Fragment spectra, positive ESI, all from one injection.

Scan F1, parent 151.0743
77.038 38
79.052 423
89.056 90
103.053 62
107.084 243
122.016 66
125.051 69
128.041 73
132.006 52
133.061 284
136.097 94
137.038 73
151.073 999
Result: C9H11O2+; most likely C9H10O2 as [M+H]+. No structure assigned. RT 6.8 min.

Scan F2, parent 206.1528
85.100 36 C6H13+
94.064 141 C6H8N+
95.067 14
115.050 25
121.061 22
130.074 15
149.062 11
159.074 23
179.074 11
187.108 12
188.033 15
191.061 28
204.100 17
206.154 999 C13H20NO+ (precursor)
Result: C13H20NO+; most likely C13H19NO as [M+H]+. No structure assigned. A better scan would help confirm this. RT 6.9 min.

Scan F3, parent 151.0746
79.054 441 C6H7+
107.084 35
110.069 55
121.068 106
130.038 71
133.060 55
135.064 44
151.076 999 C9H11O2+ (precursor)
Result: C9H11O2+; most likely C9H10O2 as [M+H]+. No structure assigned. RT 6.8 min.
Structure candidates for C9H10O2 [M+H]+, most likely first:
  4-ethylbenzoic-acid, CCc1ccc(C(=O)O)cc1, p=6%
  2,4-dimethylbenzoic acid, Cc1ccc(C(=O)O)c(C)c1, p=4%
  something else, p=90%

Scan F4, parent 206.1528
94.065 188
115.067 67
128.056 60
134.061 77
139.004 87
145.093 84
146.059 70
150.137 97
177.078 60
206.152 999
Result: Ion formula probably C13H20NO+. A better scan would help confirm this. RT 6.9 min.

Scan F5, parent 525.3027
89.061 60
163.071 244 C8H12NaO2+
177.087 999 C9H14NaO2+
178.085 105
207.098 742 C10H16NaO3+
208.098 148
253.137 82
283.150 630 C13H24NaO5+
284.151 149
337.167 89
345.186 83 C15H30NaO7+
359.199 125
367.183 59
385.198 133
461.243 183
493.277 382
494.270 65
509.179 77
Result: Ion formula probably C26H46NaO9+. RT 6.9 min.

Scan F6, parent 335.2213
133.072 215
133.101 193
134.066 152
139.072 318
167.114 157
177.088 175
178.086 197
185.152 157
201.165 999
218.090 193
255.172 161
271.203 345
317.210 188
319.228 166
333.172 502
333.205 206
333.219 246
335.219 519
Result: The ion is C20H31O4+. RT 6.8 min.

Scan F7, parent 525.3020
133.102 122
145.116 86
163.073 169 C10H11O2+
177.087 999 C9H14NaO2+
207.096 684
253.143 170
283.150 999 C13H24NaO5+
284.159 101 C15H24O5+•
355.191 85
359.203 219 C18H31O7+
385.192 232
431.239 86
461.243 257
462.249 91
479.264 125
493.277 485
494.279 269
495.271 79
Result: Ion formula probably C26H46NaO9+. RT 6.9 min.

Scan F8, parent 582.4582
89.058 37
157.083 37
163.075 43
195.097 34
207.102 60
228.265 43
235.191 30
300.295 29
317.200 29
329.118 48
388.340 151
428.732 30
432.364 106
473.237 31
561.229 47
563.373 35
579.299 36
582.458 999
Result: No formula scored well. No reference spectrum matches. RT 6.9 min.

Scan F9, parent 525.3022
163.069 233
177.087 820 C9H14NaO2+
178.090 94
207.097 999 C10H16NaO3+
239.127 78 C13H19O4+
253.141 79 C14H21O4+
283.149 759 C13H24NaO5+
284.154 145
301.167 52
323.164 114
329.186 55
337.185 52
359.203 214
385.204 104
386.204 84
461.255 124
493.275 333 C25H42NaO8+
494.271 88
Result: Ion formula probably C26H46NaO9+. RT 6.8 min.

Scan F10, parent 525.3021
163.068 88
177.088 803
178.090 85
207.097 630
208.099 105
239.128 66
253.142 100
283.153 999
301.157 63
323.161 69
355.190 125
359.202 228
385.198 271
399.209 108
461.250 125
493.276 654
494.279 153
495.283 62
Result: Ion formula probably C26H46NaO9+. RT 6.9 min.

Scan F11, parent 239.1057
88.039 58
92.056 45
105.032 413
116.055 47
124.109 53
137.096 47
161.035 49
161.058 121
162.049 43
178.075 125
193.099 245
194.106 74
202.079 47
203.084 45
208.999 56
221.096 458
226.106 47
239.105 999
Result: The ion is C16H15O2+. RT 6.8 min.

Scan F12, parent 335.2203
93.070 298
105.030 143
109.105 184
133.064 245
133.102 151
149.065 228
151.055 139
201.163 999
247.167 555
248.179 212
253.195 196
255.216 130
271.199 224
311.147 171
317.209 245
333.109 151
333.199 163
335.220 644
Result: The ion is C20H31O4+. RT 6.8 min.

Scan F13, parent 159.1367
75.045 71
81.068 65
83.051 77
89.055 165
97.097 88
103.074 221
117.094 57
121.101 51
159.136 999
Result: Losses from the precursor: C4H8 to 103.074. No formula scored well. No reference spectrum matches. RT 6.8 min.

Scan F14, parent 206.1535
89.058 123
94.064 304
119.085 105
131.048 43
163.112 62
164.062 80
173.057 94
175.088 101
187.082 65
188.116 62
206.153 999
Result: C13H20NO+; most likely C13H19NO as [M+H]+. No structure assigned. RT 6.8 min.

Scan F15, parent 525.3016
163.071 224 C8H12NaO2+
177.087 999 C9H14NaO2+
178.089 111
207.098 857 C10H16NaO3+
208.098 62
239.127 68 C13H19O4+
253.138 82
283.151 484 C13H24NaO5+
284.152 98
323.161 107
329.197 63
355.185 97
359.199 109
385.200 157
415.214 101
461.254 122
491.255 77
493.281 308
Result: Ion formula probably C26H46NaO9+. RT 6.8 min.

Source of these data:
Organism listed for the study: Sediment community
Mass spectrometer: maXis
Material: sediment extract
Extract: ethyl acetate
Method: maXis
Title: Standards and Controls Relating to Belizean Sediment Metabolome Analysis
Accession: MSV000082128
